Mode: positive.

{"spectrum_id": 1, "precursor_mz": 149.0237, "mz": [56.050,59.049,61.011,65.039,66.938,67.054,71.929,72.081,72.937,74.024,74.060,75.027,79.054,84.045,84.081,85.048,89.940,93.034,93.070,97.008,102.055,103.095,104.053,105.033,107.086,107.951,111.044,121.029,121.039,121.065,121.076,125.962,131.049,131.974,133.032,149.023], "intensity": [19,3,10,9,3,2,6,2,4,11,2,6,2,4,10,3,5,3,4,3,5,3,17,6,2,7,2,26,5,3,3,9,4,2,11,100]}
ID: Neutral losses: CO to 121.029, CO2 to 105.033. Small ions: 102.055 C4H8NO2+, 93.034 C6H5O+, 84.045 C4H6NO+, 74.060 C3H8NO+, 74.024 C2H4NO2+. Formula: undetermined. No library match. Elutes at 1.1 min.

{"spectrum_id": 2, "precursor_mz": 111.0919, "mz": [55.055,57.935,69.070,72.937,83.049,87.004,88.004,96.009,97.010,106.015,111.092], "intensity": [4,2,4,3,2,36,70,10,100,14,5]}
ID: Tentative composition C6H11N2+. Another ion of the same compound would help confirm this. Much of the strong signal is not assigned to this ion. Elutes at 1.1 min.

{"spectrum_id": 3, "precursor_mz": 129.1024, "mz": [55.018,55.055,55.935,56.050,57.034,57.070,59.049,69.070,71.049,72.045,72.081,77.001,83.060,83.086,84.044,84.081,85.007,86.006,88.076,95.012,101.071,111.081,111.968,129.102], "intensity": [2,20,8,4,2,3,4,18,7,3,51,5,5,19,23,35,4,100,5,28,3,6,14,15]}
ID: Tentative composition C6H13N2O+. Possibly formed in the source. Elutes at 1.1 min.

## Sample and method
MS platform: Q Exactive
Study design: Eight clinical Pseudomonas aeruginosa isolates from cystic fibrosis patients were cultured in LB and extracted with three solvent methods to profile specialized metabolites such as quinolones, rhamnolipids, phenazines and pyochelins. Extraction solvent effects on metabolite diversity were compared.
Run type: blank
Title: P aeruginosa specialized metabolome
Keywords: cystic fibrosis, pseudomonas
Repository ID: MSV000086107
